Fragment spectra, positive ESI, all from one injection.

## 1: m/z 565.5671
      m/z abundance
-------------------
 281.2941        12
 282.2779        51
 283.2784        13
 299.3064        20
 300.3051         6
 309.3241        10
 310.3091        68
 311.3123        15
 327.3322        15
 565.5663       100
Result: Likely N-[2-(hexadecanoylamino)ethyl]octadecanamide, CCCCCCCCCCCCCCCCCC(=O)NCCNC(=O)CCCCCCCCCCCCCCC or a close isomer (C36H72N2O2, [M+H]+). (p = 0.71). RT = 538 s.
Annotated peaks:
- 281.2941: C18H37N2+
- 282.2779: C18H36NO+
- 299.3064: C18H39N2O+
- 309.3241: C20H41N2+
- 310.3091: C20H40NO+
- 327.3322: C20H43N2O+
- 565.5663: C36H73N2O2+ (precursor)
Candidates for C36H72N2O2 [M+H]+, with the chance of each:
- N-[2-(hexadecanoylamino)ethyl]octadecanamide, CCCCCCCCCCCCCCCCCC(=O)NCCNC(=O)CCCCCCCCCCCCCCC 0.71
- none of these 0.29

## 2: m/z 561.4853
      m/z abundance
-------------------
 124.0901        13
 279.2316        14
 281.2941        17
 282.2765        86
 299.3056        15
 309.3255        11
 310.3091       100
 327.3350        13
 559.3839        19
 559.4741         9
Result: Best ion formula, uncertain: C36H65O4+. A better scan would help confirm this. Some main peaks are unassigned, so the spectrum may be mixed. RT = 542 s

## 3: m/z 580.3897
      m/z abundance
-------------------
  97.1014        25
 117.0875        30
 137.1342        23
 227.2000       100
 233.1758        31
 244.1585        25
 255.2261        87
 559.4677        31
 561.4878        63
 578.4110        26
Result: Small ions: 97.1014 C7H13+. RT = 544 s

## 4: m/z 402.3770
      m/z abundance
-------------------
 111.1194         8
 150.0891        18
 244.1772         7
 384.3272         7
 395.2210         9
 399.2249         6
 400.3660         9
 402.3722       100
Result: Best ion formula, uncertain: C27H48NO+. A better scan would help confirm this. RT = 545 s

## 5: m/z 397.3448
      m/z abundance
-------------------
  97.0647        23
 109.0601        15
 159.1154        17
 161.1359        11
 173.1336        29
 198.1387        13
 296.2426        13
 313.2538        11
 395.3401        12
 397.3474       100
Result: Best ion formula, uncertain: C28H45O+. RT = 546 s

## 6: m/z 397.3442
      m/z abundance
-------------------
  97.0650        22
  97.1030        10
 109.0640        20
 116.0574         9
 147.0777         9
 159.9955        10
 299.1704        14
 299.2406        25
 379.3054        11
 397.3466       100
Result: The ion is C28H45O+. A better scan would help confirm this. RT = 548 s

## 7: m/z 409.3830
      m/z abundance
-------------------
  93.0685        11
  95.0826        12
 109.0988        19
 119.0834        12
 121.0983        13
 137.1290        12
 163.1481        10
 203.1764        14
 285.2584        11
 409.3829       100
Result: Best ion formula, uncertain: C30H49+. (p = 0.81). RT = 551 s.
Annotated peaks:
- 93.0685: C7H9+
- 109.0988: C8H13+
- 119.0834: C9H11+
- 163.1481: C12H19+
- 203.1764: C15H23+
- 285.2584: C21H33+
- 409.3829: C30H49+ (precursor)

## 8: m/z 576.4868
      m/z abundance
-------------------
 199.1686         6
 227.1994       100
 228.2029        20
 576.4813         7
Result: [M+NH4]+ of C32H62O7; a weak lead is CCCCCCCCCCCC(=O)OCCOCCOCCOCCOC(=O)CCCCCCCCCCC or something close to it. Likely class: Glycerolipids. (p = 0.64). RT = 552 s.
Annotated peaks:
- 199.1686: C12H23O2+
- 227.1994: C14H27O2+
- 576.4813: C32H66NO7+ (precursor)
Candidates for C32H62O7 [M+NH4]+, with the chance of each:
- CCCCCCCCCCCC(=O)OCCOCCOCCOCCOC(=O)CCCCCCCCCCC 0.64
- none of these 0.36

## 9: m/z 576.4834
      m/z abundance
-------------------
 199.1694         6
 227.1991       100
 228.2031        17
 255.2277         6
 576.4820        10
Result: [M+NH4]+ of C32H62O7; a weak lead is CCCCCCCCCCCC(=O)OCCOCCOCCOCCOC(=O)CCCCCCCCCCC or something close to it. (p = 0.66). RT = 553 s.
Annotated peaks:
- 199.1694: C12H23O2+
- 227.1991: C14H27O2+
- 255.2277: C16H31O2+
- 576.4820: C32H66NO7+ (precursor)
Candidates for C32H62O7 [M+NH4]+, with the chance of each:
- CCCCCCCCCCCC(=O)OCCOCCOCCOCCOC(=O)CCCCCCCCCCC 0.66
- none of these 0.34

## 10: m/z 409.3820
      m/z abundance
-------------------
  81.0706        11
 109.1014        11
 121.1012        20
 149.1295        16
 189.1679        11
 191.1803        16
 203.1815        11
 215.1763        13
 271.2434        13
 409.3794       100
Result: Best ion formula, uncertain: C30H49+. (p = 0.82). RT = 553 s.
Annotated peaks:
- 81.0706: C6H9+
- 109.1014: C8H13+
- 121.1012: C9H13+
- 191.1803: C14H23+
- 215.1763: C16H23+
- 271.2434: C20H31+
- 409.3794: C30H49+ (precursor)

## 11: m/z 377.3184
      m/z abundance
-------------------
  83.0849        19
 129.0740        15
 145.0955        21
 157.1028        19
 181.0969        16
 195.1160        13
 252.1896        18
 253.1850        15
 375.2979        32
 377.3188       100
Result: Best ion formula, uncertain: C28H41+. RT = 553 s

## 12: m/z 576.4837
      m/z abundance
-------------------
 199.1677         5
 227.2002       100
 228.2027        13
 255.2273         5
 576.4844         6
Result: [M+NH4]+ of C32H62O7; a weak lead is CCCCCCCCCCCC(=O)OCCOCCOCCOCCOC(=O)CCCCCCCCCCC or something close to it. Likely class: Glycerolipids. (p = 0.66). RT = 554 s.
Annotated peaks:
- 199.1677: C12H23O2+
- 227.2002: C14H27O2+
- 255.2273: C16H31O2+
- 576.4844: C32H66NO7+ (precursor)
Candidates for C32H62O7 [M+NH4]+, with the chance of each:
- CCCCCCCCCCCC(=O)OCCOCCOCCOCCOC(=O)CCCCCCCCCCC 0.66
- none of these 0.34

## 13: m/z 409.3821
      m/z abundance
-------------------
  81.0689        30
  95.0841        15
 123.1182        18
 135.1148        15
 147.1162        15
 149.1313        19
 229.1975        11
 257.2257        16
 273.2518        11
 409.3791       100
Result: Best ion formula, uncertain: C30H49+. (p = 0.80). RT = 554 s.
Annotated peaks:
- 81.0689: C6H9+
- 95.0841: C7H11+
- 135.1148: C10H15+
- 147.1162: C11H15+
- 149.1313: C11H17+
- 257.2257: C19H29+
- 409.3791: C30H49+ (precursor)

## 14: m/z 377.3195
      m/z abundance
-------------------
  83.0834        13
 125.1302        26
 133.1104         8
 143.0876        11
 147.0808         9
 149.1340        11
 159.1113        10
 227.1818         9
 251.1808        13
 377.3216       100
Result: The ion is C28H41+. A better scan would help confirm this. RT = 554 s

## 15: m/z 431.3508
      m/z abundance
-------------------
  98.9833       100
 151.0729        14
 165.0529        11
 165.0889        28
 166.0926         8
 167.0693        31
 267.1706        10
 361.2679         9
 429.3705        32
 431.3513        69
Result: Best ion formula, uncertain: C28H47O3+. A better scan would help confirm this. RT = 555 s

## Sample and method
Organism or sample type: Homo sapiens
MS platform: maXis
Study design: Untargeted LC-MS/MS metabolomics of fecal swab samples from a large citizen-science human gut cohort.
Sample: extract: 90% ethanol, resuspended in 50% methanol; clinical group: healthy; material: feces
Project: AmericanGut3K dataset
Repository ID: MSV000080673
